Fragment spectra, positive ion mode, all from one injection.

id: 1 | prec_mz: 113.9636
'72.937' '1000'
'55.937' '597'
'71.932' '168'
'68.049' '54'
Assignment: Reads as inorganic or metal-containing ion. Confidence 0.80. tR 447 s.

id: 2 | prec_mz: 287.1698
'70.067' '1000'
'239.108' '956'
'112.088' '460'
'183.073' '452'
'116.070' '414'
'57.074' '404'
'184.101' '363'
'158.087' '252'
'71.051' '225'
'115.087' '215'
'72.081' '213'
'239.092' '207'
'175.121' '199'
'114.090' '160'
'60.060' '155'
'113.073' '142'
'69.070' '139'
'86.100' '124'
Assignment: By mass alone: 116.070 C5H10NO2+, 115.087 C5H11N2O+, 72.081 C4H10N+, 69.070 C5H9+. tR 439 s.

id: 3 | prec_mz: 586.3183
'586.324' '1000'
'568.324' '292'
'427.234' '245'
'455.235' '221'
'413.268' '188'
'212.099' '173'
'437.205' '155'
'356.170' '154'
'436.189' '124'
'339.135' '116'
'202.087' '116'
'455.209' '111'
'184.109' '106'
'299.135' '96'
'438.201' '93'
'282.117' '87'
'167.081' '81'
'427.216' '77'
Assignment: Best ion formula, uncertain: C25H44N7O9+. The call may need more than this one scan. Confidence 0.59. tR 438 s.
Assigned peaks: 586.324: precursor; 437.205: C20H29N4O7+; 436.189: C15H28N6O9+•; 413.268: C22H33N6O2+; 202.087: C12H12NO2+; 167.081: C8H11N2O2+

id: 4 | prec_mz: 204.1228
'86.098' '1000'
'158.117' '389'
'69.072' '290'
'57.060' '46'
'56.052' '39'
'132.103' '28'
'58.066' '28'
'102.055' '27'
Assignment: Best ion formula, uncertain: C9H18NO4+. The call may need more than this one scan. tR 447 s.

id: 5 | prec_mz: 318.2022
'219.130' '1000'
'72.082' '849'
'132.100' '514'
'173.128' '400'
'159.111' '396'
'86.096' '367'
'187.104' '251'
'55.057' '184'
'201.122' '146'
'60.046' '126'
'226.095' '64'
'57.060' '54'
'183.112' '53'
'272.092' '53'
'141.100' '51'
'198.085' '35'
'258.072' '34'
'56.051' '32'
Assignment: Best ion formula, uncertain: C14H28N3O5+. The call may need more than this one scan. tR 444 s.

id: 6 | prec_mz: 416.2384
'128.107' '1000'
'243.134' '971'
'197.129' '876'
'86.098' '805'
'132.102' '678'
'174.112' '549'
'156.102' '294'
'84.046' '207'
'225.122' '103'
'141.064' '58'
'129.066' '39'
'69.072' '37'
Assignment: C19H34N3O7+; most likely C19H33N3O7 as [M+H]+. No structure assigned. Confidence 0.81. tR 435 s.
Assigned peaks: 243.134: C11H19N2O4+; 197.129: C10H17N2O2+; 174.112: C8H16NO3+; 156.102: C8H14NO2+; 132.102: C6H14NO2+; 128.107: C7H14NO+; 86.098: C5H12N+

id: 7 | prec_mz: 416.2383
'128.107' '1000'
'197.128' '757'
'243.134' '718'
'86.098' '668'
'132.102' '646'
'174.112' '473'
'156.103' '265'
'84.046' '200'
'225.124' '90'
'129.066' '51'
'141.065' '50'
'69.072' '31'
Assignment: C19H34N3O7+; most likely C19H33N3O7 as [M+H]+. No structure assigned. Confidence 0.81. tR 433 s.
Assigned peaks: 243.134: C11H19N2O4+; 225.124: C11H17N2O3+; 197.128: C10H17N2O2+; 174.112: C8H16NO3+; 156.103: C8H14NO2+; 141.065: C6H9N2O2+; 132.102: C6H14NO2+; 129.066: C5H9N2O2+; 128.107: C7H14NO+

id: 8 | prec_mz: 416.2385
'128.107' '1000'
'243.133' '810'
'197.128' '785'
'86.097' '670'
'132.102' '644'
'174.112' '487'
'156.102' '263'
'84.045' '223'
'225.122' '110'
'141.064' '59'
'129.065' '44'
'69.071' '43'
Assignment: C19H34N3O7+; most likely C19H33N3O7 as [M+H]+. No structure assigned. Confidence 0.81. tR 434 s.
Assigned peaks: 243.133: C11H19N2O4+; 225.122: C11H17N2O3+; 197.128: C10H17N2O2+; 174.112: C8H16NO3+; 156.102: C8H14NO2+; 132.102: C6H14NO2+; 129.065: C5H9N2O2+; 128.107: C7H14NO+; 86.097: C5H12N+; 84.045: C4H6NO+

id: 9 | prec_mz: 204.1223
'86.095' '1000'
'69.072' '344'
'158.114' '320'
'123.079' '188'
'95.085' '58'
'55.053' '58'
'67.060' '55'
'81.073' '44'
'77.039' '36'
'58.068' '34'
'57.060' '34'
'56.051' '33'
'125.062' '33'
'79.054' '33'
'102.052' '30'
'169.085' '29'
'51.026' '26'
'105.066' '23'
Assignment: The ion is C9H18NO4+. A better scan would help confirm this. Confidence 0.98. tR 443 s.
Assigned peaks: 95.085: C7H11+; 86.095: C5H12N+; 55.053: C4H7+

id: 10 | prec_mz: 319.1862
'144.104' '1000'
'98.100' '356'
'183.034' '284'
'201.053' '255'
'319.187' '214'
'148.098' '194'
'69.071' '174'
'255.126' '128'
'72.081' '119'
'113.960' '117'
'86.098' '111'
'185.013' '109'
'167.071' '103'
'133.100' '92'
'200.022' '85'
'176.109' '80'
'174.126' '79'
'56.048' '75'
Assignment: By mass alone: 148.098 C6H14NO3+, 72.081 C4H10N+, 69.071 C5H9+. tR 438 s.

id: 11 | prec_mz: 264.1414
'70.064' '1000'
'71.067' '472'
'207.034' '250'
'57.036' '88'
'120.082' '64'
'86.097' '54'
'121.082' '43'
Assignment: By mass alone: 86.097 C5H12N+, 70.064 C4H8N+. Often a marker: 70.064 (proline immonium); isomers are possible. tR 440 s.

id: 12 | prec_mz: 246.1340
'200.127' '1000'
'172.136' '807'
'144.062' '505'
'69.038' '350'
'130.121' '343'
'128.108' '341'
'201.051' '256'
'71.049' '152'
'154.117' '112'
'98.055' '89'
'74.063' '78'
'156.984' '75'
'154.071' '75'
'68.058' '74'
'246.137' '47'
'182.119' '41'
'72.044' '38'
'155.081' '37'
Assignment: Neutral losses: C2H2O3 to 172.136. By mass alone: 128.108 C7H14NO+. tR 439 s.

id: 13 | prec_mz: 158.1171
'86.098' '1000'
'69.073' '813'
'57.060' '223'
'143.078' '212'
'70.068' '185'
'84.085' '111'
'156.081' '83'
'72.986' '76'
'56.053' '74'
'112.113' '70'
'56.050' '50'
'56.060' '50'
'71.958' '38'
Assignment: The ion is C8H16NO2+. Possibly formed in the source. Some main peaks are unassigned, so the spectrum may be mixed. tR 447 s.

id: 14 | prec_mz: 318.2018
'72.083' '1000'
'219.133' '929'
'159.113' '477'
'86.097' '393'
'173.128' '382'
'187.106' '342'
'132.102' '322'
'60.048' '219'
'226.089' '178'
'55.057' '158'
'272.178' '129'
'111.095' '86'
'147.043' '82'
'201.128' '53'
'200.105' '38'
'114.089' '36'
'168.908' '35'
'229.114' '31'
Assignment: Best ion formula, uncertain: C14H28N3O5+. The call may need more than this one scan. Confidence 0.59. tR 441 s.
Assigned peaks: 219.133: C9H19N2O4+; 173.128: C8H17N2O2+; 159.113: C7H15N2O2+; 132.102: C6H14NO2+; 86.097: C5H12N+

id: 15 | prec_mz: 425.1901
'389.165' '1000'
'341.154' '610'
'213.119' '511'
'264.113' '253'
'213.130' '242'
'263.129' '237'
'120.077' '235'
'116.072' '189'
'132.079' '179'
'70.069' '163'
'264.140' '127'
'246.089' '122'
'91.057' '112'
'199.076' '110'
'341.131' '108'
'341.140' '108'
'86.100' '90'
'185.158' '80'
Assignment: The ion is C20H29N2O8+. A better scan would help confirm this. tR 439 s.

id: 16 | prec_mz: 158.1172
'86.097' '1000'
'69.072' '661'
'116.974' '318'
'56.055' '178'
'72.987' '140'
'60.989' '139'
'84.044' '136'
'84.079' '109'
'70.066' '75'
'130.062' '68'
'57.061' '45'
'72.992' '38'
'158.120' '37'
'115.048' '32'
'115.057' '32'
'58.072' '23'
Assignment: The ion is C8H16NO2+. Possibly formed in the source. Some main peaks are unassigned, so the spectrum may be mixed. tR 445 s.

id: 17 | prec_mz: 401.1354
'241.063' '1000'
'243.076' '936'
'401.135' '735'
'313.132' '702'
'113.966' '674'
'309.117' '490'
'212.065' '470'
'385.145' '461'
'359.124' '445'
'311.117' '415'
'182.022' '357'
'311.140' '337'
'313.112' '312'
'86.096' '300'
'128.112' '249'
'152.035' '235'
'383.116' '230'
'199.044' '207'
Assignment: By mass alone: 86.096 C5H12N+. Often a marker: 86.096 (leucine or isoleucine immonium); isomers are possible. tR 437 s.

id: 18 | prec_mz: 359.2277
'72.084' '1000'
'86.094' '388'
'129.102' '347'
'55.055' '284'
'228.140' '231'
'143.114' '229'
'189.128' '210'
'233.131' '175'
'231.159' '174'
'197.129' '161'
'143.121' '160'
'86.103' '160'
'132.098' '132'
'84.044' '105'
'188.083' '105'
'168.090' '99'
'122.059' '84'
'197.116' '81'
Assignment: The ion is C16H31N4O5+. A better scan would help confirm this. tR 441 s.

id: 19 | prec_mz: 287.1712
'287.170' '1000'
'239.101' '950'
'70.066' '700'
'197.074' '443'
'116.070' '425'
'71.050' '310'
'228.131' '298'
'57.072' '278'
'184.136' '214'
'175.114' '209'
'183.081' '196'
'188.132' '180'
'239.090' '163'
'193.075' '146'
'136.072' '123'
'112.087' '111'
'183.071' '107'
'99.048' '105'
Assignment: By mass alone: 116.070 C5H10NO2+, 71.050 C4H7O+, 70.066 C4H8N+. Often a marker: 70.066 (proline immonium); isomers are possible. tR 441 s.

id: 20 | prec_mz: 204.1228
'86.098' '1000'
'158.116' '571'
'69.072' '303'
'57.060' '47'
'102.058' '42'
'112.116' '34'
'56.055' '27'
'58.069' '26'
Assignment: Best ion formula, uncertain: C9H18NO4+. The call may need more than this one scan. Some main peaks are unassigned, so the spectrum may be mixed. tR 448 s.

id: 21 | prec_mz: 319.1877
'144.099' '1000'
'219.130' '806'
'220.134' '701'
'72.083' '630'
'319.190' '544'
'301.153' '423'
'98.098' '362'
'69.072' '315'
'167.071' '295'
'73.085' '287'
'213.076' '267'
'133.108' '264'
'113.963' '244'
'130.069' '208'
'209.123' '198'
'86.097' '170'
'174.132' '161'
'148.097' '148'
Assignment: By mass alone: 148.097 C6H14NO3+, 86.097 C5H12N+. Often a marker: 86.097 (leucine or isoleucine immonium); isomers are possible. tR 440 s.

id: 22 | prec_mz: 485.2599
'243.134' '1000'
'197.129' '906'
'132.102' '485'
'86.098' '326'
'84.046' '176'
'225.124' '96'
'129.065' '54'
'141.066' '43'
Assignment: Best ion formula, uncertain: C22H37N4O8+. Confidence 0.90. tR 434 s.
Assigned peaks: 243.134: C11H19N2O4+; 225.124: C11H17N2O3+; 197.129: C10H17N2O2+; 141.066: C6H9N2O2+; 132.102: C6H14NO2+; 129.065: C5H9N2O2+

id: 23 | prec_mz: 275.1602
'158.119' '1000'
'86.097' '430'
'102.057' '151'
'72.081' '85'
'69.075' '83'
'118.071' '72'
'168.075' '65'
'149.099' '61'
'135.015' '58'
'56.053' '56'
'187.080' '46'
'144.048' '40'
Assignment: Ranked ion formulas (unconfirmed): C12H23N2O5+ (49% of fragment height). By mass alone: 158.119 C8H16NO2+, 86.097 C5H12N+, 72.081 C4H10N+. Often a marker: 86.097 (leucine or isoleucine immonium); isomers are possible. tR 440 s.

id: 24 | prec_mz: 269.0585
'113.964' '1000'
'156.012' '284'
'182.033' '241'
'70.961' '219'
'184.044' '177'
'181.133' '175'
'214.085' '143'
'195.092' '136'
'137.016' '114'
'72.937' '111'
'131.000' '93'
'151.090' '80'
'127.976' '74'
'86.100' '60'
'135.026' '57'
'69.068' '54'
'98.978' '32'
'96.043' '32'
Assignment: Ranked ion formulas (unconfirmed): C11H13N2O4S+ (51% of fragment height). Neutral losses: C5H8O4 to 137.016. tR 438 s.

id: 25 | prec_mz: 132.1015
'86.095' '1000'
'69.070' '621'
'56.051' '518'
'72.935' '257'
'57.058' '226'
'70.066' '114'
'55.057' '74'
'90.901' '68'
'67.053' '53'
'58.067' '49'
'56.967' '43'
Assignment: Best ion formula, uncertain: C6H14NO2+. The call may need more than this one scan. Confidence 0.61. tR 435 s.
Assigned peaks: 70.066: C4H8N+; 69.070: C5H9+; 56.051: C3H6N+
Structure candidates for C6H13NO2 [M+H]+, most likely first: 0.41 Isoleucine, CCC(C)C(N)C(=O)O; 0.59 other

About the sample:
Source given for the study: vinegar
MS platform: Agilent 5977B,  TripleTOF5600
Run details: material: commercial vinegar
Project: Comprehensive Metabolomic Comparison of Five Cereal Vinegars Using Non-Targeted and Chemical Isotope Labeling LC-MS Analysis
